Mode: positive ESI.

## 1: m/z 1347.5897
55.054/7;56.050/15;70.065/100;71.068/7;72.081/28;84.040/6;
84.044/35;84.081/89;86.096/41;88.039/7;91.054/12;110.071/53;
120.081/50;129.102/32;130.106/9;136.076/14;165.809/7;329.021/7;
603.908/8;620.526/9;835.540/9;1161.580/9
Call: By mass alone: 129.102 C6H13N2O+, 120.081 C8H10N+, 110.071 C5H8N3+, 86.096 C5H12N+, 84.081 C5H10N+, 84.044 C4H6NO+, 72.081 C4H10N+, 70.065 C4H8N+. Commonly read as 120.081 (phenylalanine immonium), 110.071 (histidine immonium), 86.096 (leucine or isoleucine immonium), though other structures fit. Formula: undetermined. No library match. Retention time: 296 s.

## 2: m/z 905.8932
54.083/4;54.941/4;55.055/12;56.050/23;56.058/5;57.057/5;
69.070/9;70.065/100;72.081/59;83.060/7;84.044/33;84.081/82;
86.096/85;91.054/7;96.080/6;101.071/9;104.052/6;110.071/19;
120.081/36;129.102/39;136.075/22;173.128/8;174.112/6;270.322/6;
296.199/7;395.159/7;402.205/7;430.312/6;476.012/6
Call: By mass alone: 129.102 C6H13N2O+, 120.081 C8H10N+, 86.096 C5H12N+, 84.081 C5H10N+, 84.044 C4H6NO+, 72.081 C4H10N+, 70.065 C4H8N+, 56.050 C3H6N+. Commonly read as 120.081 (phenylalanine immonium), 86.096 (leucine or isoleucine immonium), 84.081 (lysine or pipecolate immonium), though other structures fit. Formula: undetermined. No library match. Retention time: 298 s.

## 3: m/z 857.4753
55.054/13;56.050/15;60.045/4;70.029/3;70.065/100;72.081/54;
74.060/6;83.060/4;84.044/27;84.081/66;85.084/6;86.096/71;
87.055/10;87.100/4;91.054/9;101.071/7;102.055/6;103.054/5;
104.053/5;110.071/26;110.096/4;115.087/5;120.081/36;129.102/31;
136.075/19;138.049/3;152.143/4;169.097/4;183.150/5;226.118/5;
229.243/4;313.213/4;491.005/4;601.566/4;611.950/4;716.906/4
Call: By mass alone: 129.102 C6H13N2O+, 120.081 C8H10N+, 110.071 C5H8N3+, 86.096 C5H12N+, 84.081 C5H10N+, 84.044 C4H6NO+, 72.081 C4H10N+, 70.065 C4H8N+. Commonly read as 120.081 (phenylalanine immonium), 110.071 (histidine immonium), 86.096 (leucine or isoleucine immonium), though other structures fit. Formula: undetermined. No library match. Retention time: 299 s.

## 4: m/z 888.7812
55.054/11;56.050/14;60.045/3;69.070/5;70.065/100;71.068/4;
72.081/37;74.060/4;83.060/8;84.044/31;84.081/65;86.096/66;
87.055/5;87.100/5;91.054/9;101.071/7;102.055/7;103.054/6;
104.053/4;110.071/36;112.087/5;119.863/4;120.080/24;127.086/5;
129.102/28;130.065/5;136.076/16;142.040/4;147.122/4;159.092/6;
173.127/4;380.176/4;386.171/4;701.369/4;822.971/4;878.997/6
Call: By mass alone: 129.102 C6H13N2O+, 120.080 C8H10N+, 110.071 C5H8N3+, 86.096 C5H12N+, 84.081 C5H10N+, 84.044 C4H6NO+, 72.081 C4H10N+, 70.065 C4H8N+. Commonly read as 120.080 (phenylalanine immonium), 110.071 (histidine immonium), 86.096 (leucine or isoleucine immonium), though other structures fit. Formula: undetermined. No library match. Retention time: 299 s.

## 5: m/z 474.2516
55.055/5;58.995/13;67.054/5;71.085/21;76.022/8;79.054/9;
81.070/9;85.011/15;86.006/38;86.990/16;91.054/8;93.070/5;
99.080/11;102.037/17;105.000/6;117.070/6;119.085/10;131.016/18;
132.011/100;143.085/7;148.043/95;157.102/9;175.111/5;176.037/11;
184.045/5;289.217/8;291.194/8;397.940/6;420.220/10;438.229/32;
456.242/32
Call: Neutral losses: H2O to 456.242, 2 H2O to 438.229, 3 H2O to 420.220. Assigned ions: 456.242 C23H38NO6S+, 438.229 C23H36NO5S+, 148.043 C5H10NO2S+, 132.011 C4H6NO2S+, 86.006 C3H4NS+, 71.085 C5H11+. Likely formula C23H39NO7S ([M+H]+, ion C23H40NO7S+). Class: Carboxylic acids and derivatives. Confidence 0.85. Retention time: 300 s.

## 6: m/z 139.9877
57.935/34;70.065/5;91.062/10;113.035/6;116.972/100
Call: Reads as inorganic or metal-containing ion. This scan alone may not settle the call. Confidence 0.78. Retention time: 301 s.

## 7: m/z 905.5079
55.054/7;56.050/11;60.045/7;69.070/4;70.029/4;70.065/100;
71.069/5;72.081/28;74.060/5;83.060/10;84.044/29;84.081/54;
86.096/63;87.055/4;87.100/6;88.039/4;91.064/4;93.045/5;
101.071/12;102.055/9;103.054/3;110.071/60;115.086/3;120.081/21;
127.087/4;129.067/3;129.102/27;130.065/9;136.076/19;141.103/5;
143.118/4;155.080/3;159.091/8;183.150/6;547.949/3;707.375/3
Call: By mass alone: 129.102 C6H13N2O+, 120.081 C8H10N+, 110.071 C5H8N3+, 86.096 C5H12N+, 84.081 C5H10N+, 84.044 C4H6NO+, 72.081 C4H10N+, 70.065 C4H8N+. Commonly read as 120.081 (phenylalanine immonium), 110.071 (histidine immonium), 86.096 (leucine or isoleucine immonium), though other structures fit. Formula: undetermined. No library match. Retention time: 301 s.

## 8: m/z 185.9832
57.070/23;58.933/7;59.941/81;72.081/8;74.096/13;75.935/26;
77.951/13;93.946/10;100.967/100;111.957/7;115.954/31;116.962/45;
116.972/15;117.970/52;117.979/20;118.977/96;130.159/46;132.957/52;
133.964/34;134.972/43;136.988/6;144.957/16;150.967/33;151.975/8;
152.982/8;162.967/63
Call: Reads as inorganic or metal-containing ion. Confidence 0.80. Retention time: 303 s.

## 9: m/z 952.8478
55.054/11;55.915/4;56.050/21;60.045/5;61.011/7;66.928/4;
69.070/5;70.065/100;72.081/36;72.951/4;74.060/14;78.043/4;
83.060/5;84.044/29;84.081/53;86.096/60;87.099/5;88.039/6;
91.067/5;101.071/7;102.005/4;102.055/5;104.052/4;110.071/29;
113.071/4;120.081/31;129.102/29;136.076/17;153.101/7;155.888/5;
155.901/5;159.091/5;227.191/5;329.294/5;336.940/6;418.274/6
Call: By mass alone: 129.102 C6H13N2O+, 120.081 C8H10N+, 110.071 C5H8N3+, 86.096 C5H12N+, 84.081 C5H10N+, 84.044 C4H6NO+, 72.081 C4H10N+, 70.065 C4H8N+. Commonly read as 120.081 (phenylalanine immonium), 110.071 (histidine immonium), 86.096 (leucine or isoleucine immonium), though other structures fit. Formula: undetermined. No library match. Retention time: 305 s.

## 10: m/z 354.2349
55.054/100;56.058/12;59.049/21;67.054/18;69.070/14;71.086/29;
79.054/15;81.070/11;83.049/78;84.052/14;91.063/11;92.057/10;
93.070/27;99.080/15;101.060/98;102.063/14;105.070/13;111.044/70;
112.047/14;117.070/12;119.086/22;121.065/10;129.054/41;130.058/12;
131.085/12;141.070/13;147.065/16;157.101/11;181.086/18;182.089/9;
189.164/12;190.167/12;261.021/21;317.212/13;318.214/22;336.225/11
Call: Neutral losses: H2O to 336.225, 2 H2O to 318.214. By mass alone: 129.054 C6H9O3+, 119.086 C9H11+, 111.044 C6H7O2+, 101.060 C5H9O2+, 93.070 C7H9+, 83.049 C5H7O+, 71.086 C5H11+, 55.054 C4H7+. Formula: undetermined. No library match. Retention time: 306 s.

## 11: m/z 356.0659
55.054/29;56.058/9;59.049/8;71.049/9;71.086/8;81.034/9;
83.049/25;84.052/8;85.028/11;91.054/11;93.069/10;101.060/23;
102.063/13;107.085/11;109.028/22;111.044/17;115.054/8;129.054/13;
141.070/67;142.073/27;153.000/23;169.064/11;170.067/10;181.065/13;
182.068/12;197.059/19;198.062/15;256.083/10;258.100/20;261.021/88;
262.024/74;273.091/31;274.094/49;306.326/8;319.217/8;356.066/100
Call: By mass alone: 141.070 C11H9+, 129.054 C6H9O3+, 111.044 C6H7O2+, 109.028 C6H5O2+, 101.060 C5H9O2+, 85.028 C4H5O2+, 83.049 C5H7O+, 55.054 C4H7+. Formula: undetermined. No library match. Retention time: 306 s.

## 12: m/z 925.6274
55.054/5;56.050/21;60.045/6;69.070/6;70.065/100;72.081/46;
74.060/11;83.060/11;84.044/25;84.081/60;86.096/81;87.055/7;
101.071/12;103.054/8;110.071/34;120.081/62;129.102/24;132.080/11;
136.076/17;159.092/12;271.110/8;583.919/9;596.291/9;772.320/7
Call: By mass alone: 129.102 C6H13N2O+, 120.081 C8H10N+, 110.071 C5H8N3+, 86.096 C5H12N+, 84.081 C5H10N+, 84.044 C4H6NO+, 72.081 C4H10N+, 70.065 C4H8N+. Commonly read as 120.081 (phenylalanine immonium), 110.071 (histidine immonium), 86.096 (leucine or isoleucine immonium), though other structures fit. Formula: undetermined. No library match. Retention time: 307 s.

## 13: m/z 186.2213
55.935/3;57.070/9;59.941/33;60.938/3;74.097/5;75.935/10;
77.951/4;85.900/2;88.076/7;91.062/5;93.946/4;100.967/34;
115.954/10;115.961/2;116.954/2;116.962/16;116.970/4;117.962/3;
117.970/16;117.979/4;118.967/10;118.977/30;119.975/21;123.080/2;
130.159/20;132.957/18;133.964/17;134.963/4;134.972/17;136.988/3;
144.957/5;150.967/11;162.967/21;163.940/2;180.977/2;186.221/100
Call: Neutral losses: C4H8 to 130.159. Fragment formulas: 130.159 C8H20N+, 74.097 C4H12N+, 57.070 C4H9+. Composition C12H28N+; not identified further. Some main peaks are unassigned, so the spectrum may be mixed. Retention time: 308 s.

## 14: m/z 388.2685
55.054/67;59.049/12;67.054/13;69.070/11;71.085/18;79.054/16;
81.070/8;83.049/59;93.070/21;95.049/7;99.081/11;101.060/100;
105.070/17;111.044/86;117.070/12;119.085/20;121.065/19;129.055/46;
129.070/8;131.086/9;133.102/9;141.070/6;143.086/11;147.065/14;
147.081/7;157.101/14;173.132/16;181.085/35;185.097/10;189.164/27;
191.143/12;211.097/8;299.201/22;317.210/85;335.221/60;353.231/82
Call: Neutral losses: H2O + NH3 to 353.231. Tentatively 6-keto-PGF1a, CCCCCC(O)C=CC1C(O)CC(O)C1CC(=O)CCCCC(=O)O (C20H34O6, [M+NH4]+). Class: Fatty Acyls. Confidence 0.61. Retention time: 309 s.
Possible structures for C20H34O6 [M+NH4]+ (probability): 0.61 6-keto-PGF1a, CCCCCC(O)C=CC1C(O)CC(O)C1CC(=O)CCCCC(=O)O; 0.05 CCCCCC(O)C=CC1C(O)CC2OC(C(O)CCCC(=O)O)CC21; 0.04 CCCCCC=CCC(O)C=CC(O)C1CC(O)C(CCCC(=O)O)O1; 0.30 none of these

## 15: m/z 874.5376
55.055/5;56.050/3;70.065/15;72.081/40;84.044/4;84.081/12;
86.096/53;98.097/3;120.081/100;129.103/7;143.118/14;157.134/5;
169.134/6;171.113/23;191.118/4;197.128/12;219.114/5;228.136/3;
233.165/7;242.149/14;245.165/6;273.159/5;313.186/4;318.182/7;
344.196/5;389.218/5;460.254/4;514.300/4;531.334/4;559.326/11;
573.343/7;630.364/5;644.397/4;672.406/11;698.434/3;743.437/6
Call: By mass alone: 171.113 C8H15N2O2+, 143.118 C7H15N2O+, 129.103 C6H13N2O+, 120.081 C8H10N+, 86.096 C5H12N+, 84.081 C5H10N+, 72.081 C4H10N+, 70.065 C4H8N+. Commonly read as 120.081 (phenylalanine immonium), 86.096 (leucine or isoleucine immonium), 70.065 (proline immonium), though other structures fit. Formula: undetermined. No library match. Retention time: 312 s.

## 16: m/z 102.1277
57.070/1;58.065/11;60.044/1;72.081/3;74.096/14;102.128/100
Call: Neutral losses: C2H4 to 74.096. Likely Triethylamine, CCN(CC)CC (C6H15N, [M+H]+). Class: Organonitrogen compounds. Confidence 0.78. Retention time: 316 s.
Possible structures for C6H15N [M+H]+ (probability): 0.78 Triethylamine, CCN(CC)CC; 0.22 none of these

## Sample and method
Sample origin: Mus musculus
MS platform: Q Exactive
Sample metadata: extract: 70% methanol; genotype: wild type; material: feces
Study: BAAT knockout mouse metabolome
